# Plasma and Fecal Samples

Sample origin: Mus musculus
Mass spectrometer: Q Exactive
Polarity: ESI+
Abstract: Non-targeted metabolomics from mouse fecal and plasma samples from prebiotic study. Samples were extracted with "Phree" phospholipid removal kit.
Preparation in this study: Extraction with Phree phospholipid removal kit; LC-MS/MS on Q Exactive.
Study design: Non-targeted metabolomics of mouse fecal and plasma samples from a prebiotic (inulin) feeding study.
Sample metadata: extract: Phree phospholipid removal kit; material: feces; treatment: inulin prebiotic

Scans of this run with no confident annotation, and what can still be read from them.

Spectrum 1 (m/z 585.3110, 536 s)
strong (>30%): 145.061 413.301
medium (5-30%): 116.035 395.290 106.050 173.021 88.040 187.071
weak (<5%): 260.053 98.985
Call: By mass alone: 145.061 C5H9N2O3+, 116.035 C4H6NO3+, 106.050 C3H8NO3+, 88.040 C3H6NO2+.

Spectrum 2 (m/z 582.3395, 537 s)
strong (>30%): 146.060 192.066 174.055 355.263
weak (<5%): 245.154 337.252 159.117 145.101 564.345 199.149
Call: Likely formula C34H47NO7 ([M+H]+, ion C34H48NO7+). Class: Steroids and steroid derivatives. This scan alone may not settle the call. (p = 0.87).
Peak assignments: 355.263: C24H35O2+ | 192.066: C10H10NO3+ | 174.055: C10H8NO2+ | 146.060: C9H8NO+
Ranked candidates for C34H47NO7 [M+H]+: 0.13 CC(CCC(=O)O)C1CCC2C3C(O)CC4CC(OC(=O)CC5C(=O)Nc6ccccc65)CCC4(C)C3CC(O)C12C (in silico) | 0.87 other

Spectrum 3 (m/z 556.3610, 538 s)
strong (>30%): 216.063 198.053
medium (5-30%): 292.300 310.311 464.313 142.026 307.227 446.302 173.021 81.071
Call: Candidate ion formulas, none certain: C26H55NO9P+ 0.59; C31H51NNaO6+ 0.08. Top candidate: [M+H]+ of C26H54NO9P. Under C26H55NO9P+: peaks explained: 464.313 C23H47NO6P+, 446.302 C23H45NO5P+, 310.311 C20H40NO+, 292.300 C20H38N+, 216.063 C5H15NO6P+, 198.053 C5H13NO5P+, 173.021 C3H10O6P+, 142.026 C2H9NO4P+, 81.071 C6H9+.

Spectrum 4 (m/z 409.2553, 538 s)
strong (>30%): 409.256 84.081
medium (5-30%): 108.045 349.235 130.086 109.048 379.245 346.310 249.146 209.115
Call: Mass differences fit CH2O to 379.245, C2H4O2 to 349.235. By mass alone: 130.086 C6H12NO2+, 108.045 C6H6NO+, 84.081 C5H10N+.

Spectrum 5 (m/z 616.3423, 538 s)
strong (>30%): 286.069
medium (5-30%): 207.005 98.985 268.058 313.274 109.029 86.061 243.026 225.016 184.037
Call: Tentative composition C27H55NO12P+. This scan alone may not settle the call. (p = 0.65).
Peak assignments: 313.274: C19H37O3+ | 286.069: C8H17NO8P+ | 268.058: C8H15NO7P+ | 243.026: C6H12O8P+ | 225.016: C6H10O7P+ | 207.005: C6H8O6P+ | 184.037: C4H11NO5P+ | 109.029: C6H5O2+ | 98.985: H4O4P+ | 86.061: C4H8NO+
Ranked candidates for C27H54NO12P [M+H]+: 0.11 CCCCCCCCCCCCCCCC(=O)OCC(O)COC1OC(COP(=O)(O)OCCN)C(O)C(O)C1O (in silico) | 0.89 other

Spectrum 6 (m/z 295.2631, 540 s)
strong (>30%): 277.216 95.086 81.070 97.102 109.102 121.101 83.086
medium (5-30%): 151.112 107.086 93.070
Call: The ion is C19H35O2+. Class: Fatty Acyls. (p = 1.00).
Peak assignments: 151.112: C10H15O+ | 121.101: C9H13+ | 109.102: C8H13+ | 107.086: C8H11+ | 97.102: C7H13+ | 95.086: C7H11+ | 93.070: C7H9+ | 83.086: C6H11+ | 81.070: C6H9+

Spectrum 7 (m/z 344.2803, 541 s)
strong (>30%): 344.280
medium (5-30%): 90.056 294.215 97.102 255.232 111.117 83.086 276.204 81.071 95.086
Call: Tentative composition C19H38NO4+. This ion alone may not settle the call. (p = 0.62).
Peak assignments: 344.280: precursor | 255.232: C16H31O2+ (C3H7NO2 lost) | 111.117: C8H15+ | 97.102: C7H13+ | 95.086: C7H11+ | 83.086: C6H11+ | 81.071: C6H9+

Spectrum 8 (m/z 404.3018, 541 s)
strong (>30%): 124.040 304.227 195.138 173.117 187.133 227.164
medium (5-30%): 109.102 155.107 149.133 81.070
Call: By mass alone: 173.117 C9H17O3+, 155.107 C9H15O2+, 149.133 C11H17+, 124.040 C6H6NO2+, 109.102 C8H13+, 81.070 C6H9+.

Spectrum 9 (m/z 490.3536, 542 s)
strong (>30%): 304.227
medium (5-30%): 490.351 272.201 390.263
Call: Candidate ion formulas, none certain: C29H48NO5+ 0.78. Under C29H48NO5+: fragments: 390.263 C23H36NO4+, 304.227 C19H30NO2+, 272.201 C18H26NO+.

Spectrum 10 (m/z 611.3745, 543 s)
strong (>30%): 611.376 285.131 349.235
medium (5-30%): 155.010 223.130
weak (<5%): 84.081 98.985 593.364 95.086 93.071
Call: By mass alone: 95.086 C7H11+, 84.081 C5H10N+.

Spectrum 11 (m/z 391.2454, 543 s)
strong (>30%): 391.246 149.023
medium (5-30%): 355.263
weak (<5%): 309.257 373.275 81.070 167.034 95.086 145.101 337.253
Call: Likely formula C21H36O5 ([M+Na]+, ion C21H36NaO5+). (p = 0.77).
Peak assignments: 391.246: precursor | 167.034: C8H7O4+ | 149.023: C8H5O3+ | 145.101: C11H13+ | 95.086: C7H11+ | 81.070: C6H9+

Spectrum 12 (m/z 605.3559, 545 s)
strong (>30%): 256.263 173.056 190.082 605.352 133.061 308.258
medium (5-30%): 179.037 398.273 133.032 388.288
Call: By mass alone: 173.056 C6H9N2O4+.

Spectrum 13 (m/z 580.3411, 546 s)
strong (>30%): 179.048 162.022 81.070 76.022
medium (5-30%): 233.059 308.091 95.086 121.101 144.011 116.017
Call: Tentative composition C30H50N3O6S+. Class: Carboxylic acids and derivatives. (p = 0.89).
Peak assignments: 308.091: C10H18N3O6S+ | 233.059: C8H13N2O4S+ | 179.048: C5H11N2O3S+ | 162.022: C5H8NO3S+ | 144.011: C5H6NO2S+ | 121.101: C9H13+ | 116.017: C4H6NOS+ | 95.086: C7H11+ | 81.070: C6H9+ | 76.022: C2H6NS+

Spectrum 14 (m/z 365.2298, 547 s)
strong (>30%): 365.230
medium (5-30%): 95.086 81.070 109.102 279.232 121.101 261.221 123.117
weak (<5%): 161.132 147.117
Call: By mass alone: 161.132 C12H17+, 147.117 C11H15+, 123.117 C9H15+, 121.101 C9H13+, 109.102 C8H13+, 95.086 C7H11+, 81.070 C6H9+. Candidate ion formulas, none certain: C19H34NaO5+ 0.13.

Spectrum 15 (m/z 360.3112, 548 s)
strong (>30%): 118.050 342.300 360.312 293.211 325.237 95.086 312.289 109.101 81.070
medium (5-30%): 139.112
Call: Likely formula C20H41NO4 ([M+H]+, ion C20H42NO4+). (p = 0.71).
Peak assignments: 360.312: precursor | 342.300: C20H40NO3+ (H2O lost) | 312.289: C19H38NO2+ (CH4O2 lost) | 139.112: C9H15O+ | 118.050: C4H8NO3+ | 109.101: C8H13+ | 95.086: C7H11+ | 81.070: C6H9+

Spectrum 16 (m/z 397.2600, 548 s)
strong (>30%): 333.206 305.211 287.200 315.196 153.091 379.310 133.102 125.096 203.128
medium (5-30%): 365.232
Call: By mass alone: 133.102 C10H13+, 125.096 C8H13O+.

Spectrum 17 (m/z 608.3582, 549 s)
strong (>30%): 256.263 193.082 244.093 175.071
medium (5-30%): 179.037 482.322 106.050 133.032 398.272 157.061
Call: By mass alone: 157.061 C6H9N2O3+, 106.050 C3H8NO3+.

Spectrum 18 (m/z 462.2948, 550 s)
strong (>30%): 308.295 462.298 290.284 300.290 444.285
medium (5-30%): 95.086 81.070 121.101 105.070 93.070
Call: Mass differences fit H2O to 444.285. By mass alone: 121.101 C9H13+, 105.070 C8H9+, 95.086 C7H11+, 93.070 C7H9+, 81.070 C6H9+. Candidate ion formulas, none certain: C25H40N3O5+ 0.35.

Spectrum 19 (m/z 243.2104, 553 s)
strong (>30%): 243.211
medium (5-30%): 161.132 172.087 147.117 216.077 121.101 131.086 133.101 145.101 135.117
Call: Tentative composition C18H27+. (p = 0.70).
Peak assignments: 243.211: precursor | 161.132: C12H17+ (C6H10 lost) | 147.117: C11H15+ (C7H12 lost) | 145.101: C11H13+ (C7H14 lost) | 135.117: C10H15+ | 133.101: C10H13+ | 131.086: C10H11+ | 121.101: C9H13+

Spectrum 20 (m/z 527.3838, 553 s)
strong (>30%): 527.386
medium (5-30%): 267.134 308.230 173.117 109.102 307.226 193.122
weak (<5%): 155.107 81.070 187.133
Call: By mass alone: 109.102 C8H13+, 81.070 C6H9+.

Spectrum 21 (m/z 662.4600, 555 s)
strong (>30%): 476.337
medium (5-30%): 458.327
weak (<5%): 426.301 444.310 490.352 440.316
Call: Candidate ion formulas, none certain: C38H64NO8+ 0.28.

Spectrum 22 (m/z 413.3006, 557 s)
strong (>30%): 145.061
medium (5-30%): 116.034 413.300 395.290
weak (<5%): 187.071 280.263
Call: Tentative composition C20H46O6P+. May be an in-source fragment. Much of the strong signal is not assigned to this ion.

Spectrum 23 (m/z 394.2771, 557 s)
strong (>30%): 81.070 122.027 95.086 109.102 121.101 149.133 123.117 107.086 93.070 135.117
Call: [M+H]+ of C23H39NO2S; best candidate, uncertain: S-geranylgeranyl-cysteine, CC(C)=CCCC(C)=CCCC(C)=CCCC(C)=CCSCC(N)C(=O)O. (p = 0.59).
Peak assignments: 149.133: C11H17+ | 135.117: C10H15+ | 123.117: C9H15+ | 122.027: C3H8NO2S+ | 121.101: C9H13+ | 109.102: C8H13+ | 107.086: C8H11+ | 95.086: C7H11+ | 93.070: C7H9+ | 81.070: C6H9+
Ranked candidates for C23H39NO2S [M+H]+: 0.59 S-geranylgeranyl-cysteine, CC(C)=CCCC(C)=CCCC(C)=CCCC(C)=CCSCC(N)C(=O)O | 0.06 CC(C)=CCCC(C)=CCC(C=C(C)CCC=C(C)C)SCC(N)C(=O)O | 0.05 CC(C)=CCCC(C)=CCCC(C)=CCCC(C)=CCNC(CS)C(=O)O | 0.03 CC(C)=CCCC(C)=CCCC(C)=CCCC(C)=CCOC(=O)C(N)CS | 0.27 other

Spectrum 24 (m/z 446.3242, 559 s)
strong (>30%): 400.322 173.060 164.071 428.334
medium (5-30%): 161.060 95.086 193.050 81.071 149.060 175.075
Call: By mass alone: 95.086 C7H11+, 81.071 C6H9+.

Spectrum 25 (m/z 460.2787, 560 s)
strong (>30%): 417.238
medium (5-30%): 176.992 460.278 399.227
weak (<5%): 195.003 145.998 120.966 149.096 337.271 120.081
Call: Tentatively the lipid LPE O-16:1 (C21H44NO6P, [M+Na]+). (p = 0.54).
Peak assignments: 460.278: precursor | 417.238: C19H39NaO6P+ (C2H5N lost) | 399.227: C19H37NaO5P+ (C2H7NO lost) | 195.003: C3H9NaO6P+ | 176.992: C3H7NaO5P+

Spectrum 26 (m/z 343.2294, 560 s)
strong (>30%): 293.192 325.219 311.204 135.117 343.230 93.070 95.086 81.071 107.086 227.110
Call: Tentative composition C19H35O3S+. (p = 0.65).
Peak assignments: 343.230: precursor | 325.219: C19H33O2S+ (H2O lost) | 311.204: C18H31O2S+ (CH4O lost) | 227.110: C12H19O2S+ | 135.117: C10H15+ | 107.086: C8H11+ | 95.086: C7H11+ | 93.070: C7H9+ | 81.071: C6H9+

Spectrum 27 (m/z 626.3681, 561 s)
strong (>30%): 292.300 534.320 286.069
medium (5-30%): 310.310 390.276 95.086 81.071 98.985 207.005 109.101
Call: Tentative composition C29H57NO11P+. (p = 0.57).
Peak assignments: 534.320: C26H49NO8P+ (C3H8O3 lost) | 390.276: C20H41NO4P+ | 310.310: C20H40NO+ | 292.300: C20H38N+ | 286.069: C8H17NO8P+ | 207.005: C6H8O6P+ | 109.101: C8H13+ | 98.985: H4O4P+ | 95.086: C7H11+ | 81.071: C6H9+

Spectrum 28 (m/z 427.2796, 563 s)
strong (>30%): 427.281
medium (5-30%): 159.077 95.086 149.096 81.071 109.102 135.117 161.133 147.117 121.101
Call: Tentative composition C25H40NaO4+. This ion alone may not settle the call. (p = 0.63).
Peak assignments: 427.281: precursor | 161.133: C12H17+ | 149.096: C10H13O+ | 147.117: C11H15+ | 135.117: C10H15+ | 121.101: C9H13+ | 109.102: C8H13+ | 95.086: C7H11+ | 81.071: C6H9+

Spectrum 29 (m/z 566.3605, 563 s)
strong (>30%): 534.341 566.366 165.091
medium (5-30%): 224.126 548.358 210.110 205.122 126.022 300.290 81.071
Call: By mass alone: 81.071 C6H9+.

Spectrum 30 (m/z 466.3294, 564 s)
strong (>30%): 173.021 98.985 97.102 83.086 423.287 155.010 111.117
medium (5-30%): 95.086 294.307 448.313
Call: Likely formula C23H48NO6P ([M+H]+, ion C23H49NO6P+). Class: Glycerophospholipids. (p = 0.98).
Peak assignments: 423.287: C21H44O6P+ (C2H5N lost) | 173.021: C3H10O6P+ | 155.010: C3H8O5P+ | 111.117: C8H15+ | 98.985: H4O4P+ | 97.102: C7H13+ | 95.086: C7H11+ | 83.086: C6H11+

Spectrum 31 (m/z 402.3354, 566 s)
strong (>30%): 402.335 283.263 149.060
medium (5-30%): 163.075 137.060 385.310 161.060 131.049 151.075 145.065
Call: Tentative composition C26H44NO2+. (p = 0.71).
Peak assignments: 402.335: precursor | 385.310: C26H41O2+ (NH3 lost) | 283.263: C18H35O2+ | 163.075: C10H11O2+ | 161.060: C10H9O2+ | 151.075: C9H11O2+ | 149.060: C9H9O2+ | 145.065: C10H9O+ | 137.060: C8H9O2+ | 131.049: C9H7O+

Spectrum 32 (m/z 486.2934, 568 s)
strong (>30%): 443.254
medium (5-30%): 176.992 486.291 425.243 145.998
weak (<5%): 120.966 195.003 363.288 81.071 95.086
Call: Likely the lipid LPE O-18:2 (C23H46NO6P, [M+Na]+). (p = 0.89).
Peak assignments: 486.291: precursor | 443.254: C21H41NaO6P+ (C2H5N lost) | 425.243: C21H39NaO5P+ (C2H7NO lost) | 195.003: C3H9NaO6P+ | 176.992: C3H7NaO5P+ | 145.998: C2H6NNaO3P+

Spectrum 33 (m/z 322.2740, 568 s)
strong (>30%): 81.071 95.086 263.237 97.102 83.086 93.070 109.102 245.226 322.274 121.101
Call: Tentatively the lipid NAE 18:3 (C20H35NO2, [M+H]+). (p = 0.57).
Peak assignments: 322.274: precursor | 263.237: C18H31O+ (C2H5NO lost) | 245.226: C18H29+ (C2H7NO2 lost) | 121.101: C9H13+ | 109.102: C8H13+ | 97.102: C7H13+ | 95.086: C7H11+ | 93.070: C7H9+ | 83.086: C6H11+ | 81.071: C6H9+

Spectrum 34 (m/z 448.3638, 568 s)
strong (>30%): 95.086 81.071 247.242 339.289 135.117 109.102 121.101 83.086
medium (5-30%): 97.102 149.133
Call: Tentatively [2-(2,3-dihydroxypropoxy)-3-hydroxypropyl] octadec-9-enoate, CCCCCCCCC=CCCCCCCCC(=O)OCC(CO)OCC(O)CO or a related isomer (C24H46O6, [M+NH4]+). (p = 0.52).
Peak assignments: 339.289: C21H39O3+ | 149.133: C11H17+ | 135.117: C10H15+ | 121.101: C9H13+ | 109.102: C8H13+ | 97.102: C7H13+ | 95.086: C7H11+ | 83.086: C6H11+ | 81.071: C6H9+
Ranked candidates for C24H46O6 [M+NH4]+: 0.23 Diglyceryl monooleate, CCCCCCCCC=CCCCCCCCC(=O)OCC(O)COCC(O)CO | 0.09 [2-(2,3-dihydroxypropoxy)-3-hydroxypropyl] octadec-9-enoate, CCCCCCCCC=CCCCCCCCC(=O)OCC(CO)OCC(O)CO | 0.08 CCCCCCCCC=CCCCCCCCC(=O)OC(CO)COCC(O)CO | 0.60 other
